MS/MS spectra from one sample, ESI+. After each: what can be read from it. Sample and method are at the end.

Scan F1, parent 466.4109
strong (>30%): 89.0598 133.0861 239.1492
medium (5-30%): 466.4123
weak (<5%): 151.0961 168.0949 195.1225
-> Ion C25H56NO6+, likely [M+NH4]+ of C25H52O6; structure open. Retention time: 699 s.
Structure candidates for C25H52O6 [M+NH4]+, most likely first: 29% CCCCCCCCCCCCCCCOCCOCCOCCOCCOCCO; 6% CCCCCCCCCCCCCC(C)OCCOCCOCCOCCOCCO (in silico); 65% none of these

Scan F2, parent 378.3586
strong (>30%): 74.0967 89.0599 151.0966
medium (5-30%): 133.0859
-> Ion formula probably C21H48NO4+. Retention time: 700 s.

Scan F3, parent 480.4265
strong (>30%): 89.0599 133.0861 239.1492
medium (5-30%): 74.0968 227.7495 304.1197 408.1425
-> [M+NH4]+ of C26H54O6; a weak lead is 2-[2-[2-[2-(2-hexadecoxyethoxy)ethoxy]ethoxy]ethoxy]ethanol, CCCCCCCCCCCCCCCCOCCOCCOCCOCCOCCO or something close to it. Likely class: Organooxygen compounds. Retention time: 712 s.
Structure candidates for C26H54O6 [M+NH4]+, most likely first: 55% 2-[2-[2-[2-(2-hexadecoxyethoxy)ethoxy]ethoxy]ethoxy]ethanol, CCCCCCCCCCCCCCCCOCCOCCOCCOCCOCCO; 4% CCCCCCCCCCCCCCC(C)OCCOCCOCCOCCOCCO (in silico); 41% none of these

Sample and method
Species: Eggerthella sp
Instrument: Q Exactive
Preparation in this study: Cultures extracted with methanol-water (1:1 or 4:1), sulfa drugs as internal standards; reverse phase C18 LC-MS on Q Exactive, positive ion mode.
This injection: medium: PBS 1x enriched with chemical compounds; extract: methanol-water 4:1; material: bacterial culture; setting: anaerobic; time: 120 h; method: reverse phase C18, positive mode, Q Exactive
Dataset: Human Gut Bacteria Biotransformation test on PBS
